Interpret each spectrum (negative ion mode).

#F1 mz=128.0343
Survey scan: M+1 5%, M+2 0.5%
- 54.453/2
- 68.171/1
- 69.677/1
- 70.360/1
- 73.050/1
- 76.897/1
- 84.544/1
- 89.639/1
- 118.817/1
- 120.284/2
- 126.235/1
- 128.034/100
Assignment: Ion formula probably C5H6NO3-. This scan alone may not settle the call. Retention time: 6.9 min. Collision energy 30.

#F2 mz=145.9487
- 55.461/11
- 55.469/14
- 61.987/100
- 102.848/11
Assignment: Reads as inorganic or metal-containing ion. This scan alone may not settle the call. Retention time: 6.9 min. Collision energy 30.

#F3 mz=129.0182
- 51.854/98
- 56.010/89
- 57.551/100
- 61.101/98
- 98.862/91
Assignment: The ion is C5H5O4-. This scan alone may not settle the call. Some main peaks are unassigned, so the spectrum may be mixed. The spectrum may be mixed. Retention time: 6.9 min. Collision energy 30.

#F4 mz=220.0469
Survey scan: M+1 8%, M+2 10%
- 72.998/33
- 74.006/61 [C2H4NS-]
- 85.011/3
- 99.985/10 [C3H2NOS-]
- 156.048/100 [C7H10NOS- (CH4OS lost)]
- 157.056/21
- 176.034/3
- 205.024/14
- 220.047/50 [precursor]
Assignment: Ion formula probably C8H14NO2S2-. Retention time: 7.0 min. Collision energy 30.

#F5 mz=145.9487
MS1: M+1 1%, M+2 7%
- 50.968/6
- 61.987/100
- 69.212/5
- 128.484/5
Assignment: Reads as inorganic or metal-containing ion. This scan alone may not settle the call. Retention time: 7.0 min. Collision energy 30.

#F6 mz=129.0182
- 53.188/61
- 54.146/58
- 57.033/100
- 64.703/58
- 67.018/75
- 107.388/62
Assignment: The ion is C5H5O4-. The spectrum may be mixed. Retention time: 7.0 min. Collision energy 30.

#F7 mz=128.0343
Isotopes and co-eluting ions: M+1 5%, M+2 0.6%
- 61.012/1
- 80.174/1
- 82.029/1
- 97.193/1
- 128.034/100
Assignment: Ion formula probably C5H6NO3-. This scan alone may not settle the call. Retention time: 7.0 min. Collision energy 30.

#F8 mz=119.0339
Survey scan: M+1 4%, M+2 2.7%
- 50.574/9
- 50.873/10
- 59.013/100 [C2H3O2- (C2H4O2 lost)]
- 67.839/8
- 71.013/15 [C3H3O2- (CH4O2 lost)]
- 89.291/9
Assignment: The ion is C4H7O4-. Retention time: 7.0 min. Collision energy 30.

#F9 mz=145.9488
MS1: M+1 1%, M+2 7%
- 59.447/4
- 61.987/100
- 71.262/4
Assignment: Reads as inorganic or metal-containing ion. This scan alone may not settle the call. Retention time: 7.0 min. Collision energy 30.

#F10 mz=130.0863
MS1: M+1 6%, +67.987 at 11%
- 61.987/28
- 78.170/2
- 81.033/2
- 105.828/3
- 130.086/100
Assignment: The ion is C6H12NO2-. This scan alone may not settle the call. Retention time: 7.1 min. Collision energy 30.

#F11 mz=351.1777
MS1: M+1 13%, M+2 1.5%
- 59.013/34 [C2H3O2-]
- 71.013/6 [C3H3O2-]
- 89.024/13 [C3H5O3-]
- 100.039/21 [C4H6NO2-]
- 101.023/26 [C4H5O3-]
- 119.034/41 [C4H7O4-]
- 130.086/100 [C6H12NO2-]
Assignment: Ion formula probably C14H27N2O8-. Retention time: 7.1 min. Collision energy 30.

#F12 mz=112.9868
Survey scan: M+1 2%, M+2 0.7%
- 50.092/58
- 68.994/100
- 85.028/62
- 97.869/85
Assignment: Ion formula probably C4HO4-. Possibly formed in the source. Some main peaks are unassigned, so the spectrum may be mixed. Retention time: 7.1 min. Collision energy 30.

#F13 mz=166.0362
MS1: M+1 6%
- 87.025/2
- 91.878/2
- 96.019/2 [C3H2N3O- (C2H2N2O lost)]
- 97.003/10 [C3HN2O2- (C2H3N3 lost)]
- 106.003/9 [C4N3O- (CH4N2O lost)]
- 121.014/8 [C4HN4O- (CH3NO lost)]
- 123.030/15 [C4H3N4O- (HNCO lost)]
- 124.014/14 [C4H2N3O2- (CH2N2 lost)]
- 149.010/28
- 166.036/100 [precursor]
Assignment: C5H4N5O2-; most likely C5H5N5O2 as [M-H]-. No structure assigned. Retention time: 7.1 min. Collision energy 30.
Ranked candidates for C5H5N5O2 [M-H]-: 8-Hydroxy-guanine, Nc1nc(=O)c2[nH]c(=O)[nH]c2[nH]1: 0.29; 2,8-Dihydroxyadenine, Nc1nc(O)nc2nc(O)[nH]c12: 0.12; 7-Hydroxyguanine, Nc1nc(=O)c2c(ncn2O)[nH]1: 0.07; something else: 0.52

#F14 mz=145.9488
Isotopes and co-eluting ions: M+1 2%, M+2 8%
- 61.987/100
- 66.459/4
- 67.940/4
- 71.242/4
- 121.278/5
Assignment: Reads as inorganic or metal-containing ion. This scan alone may not settle the call. Retention time: 7.1 min. Collision energy 30.

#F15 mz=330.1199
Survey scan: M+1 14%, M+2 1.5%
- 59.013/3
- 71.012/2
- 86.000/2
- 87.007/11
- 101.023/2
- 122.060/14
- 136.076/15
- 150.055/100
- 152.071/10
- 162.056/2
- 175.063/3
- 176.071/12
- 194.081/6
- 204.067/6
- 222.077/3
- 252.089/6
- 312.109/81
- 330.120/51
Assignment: Losses from the precursor: C6H12O6 to 150.055. Retention time: 7.1 min. Collision energy 30.

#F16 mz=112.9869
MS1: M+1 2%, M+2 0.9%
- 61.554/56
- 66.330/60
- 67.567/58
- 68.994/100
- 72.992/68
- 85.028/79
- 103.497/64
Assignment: The ion is C4HO4-. Possibly formed in the source. Some main peaks are unassigned, so the spectrum may be mixed. Retention time: 7.1 min. Collision energy 30.

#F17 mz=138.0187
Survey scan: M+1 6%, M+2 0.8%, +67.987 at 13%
- 61.987/3
- 92.959/2
- 94.029/100 [C5H4NO- (CO2 lost)]
- 138.018/5 [precursor]
Assignment: Ion formula probably C6H4NO3-. This scan alone may not settle the call. Retention time: 7.1 min. Collision energy 30.
Ranked candidates for C6H5NO3 [M-H]-: 6-hydroxynicotinate, O=C(O)c1ccc(=O)[nH]c1: 0.20; something else: 0.80

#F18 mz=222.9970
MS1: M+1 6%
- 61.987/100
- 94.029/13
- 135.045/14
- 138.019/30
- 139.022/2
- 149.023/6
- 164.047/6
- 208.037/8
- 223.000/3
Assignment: Ion formula probably C6H4N2NaO6-. Another ion of the same compound would help confirm this. Retention time: 7.2 min. Collision energy 30.

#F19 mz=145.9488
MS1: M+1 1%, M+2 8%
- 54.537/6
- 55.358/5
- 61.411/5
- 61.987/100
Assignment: Reads as inorganic or metal-containing ion. This scan alone may not settle the call. Retention time: 7.2 min. Collision energy 30.

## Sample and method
Sample origin: Arabidopsis thaliana
Instrument: Thermo Q Exactive HF hybrid Orbitrap
Material: plant tissue
Method: HILIC amide, negative mode
Project: Arabidopsis Nit1 knockout metabolomics
Accession: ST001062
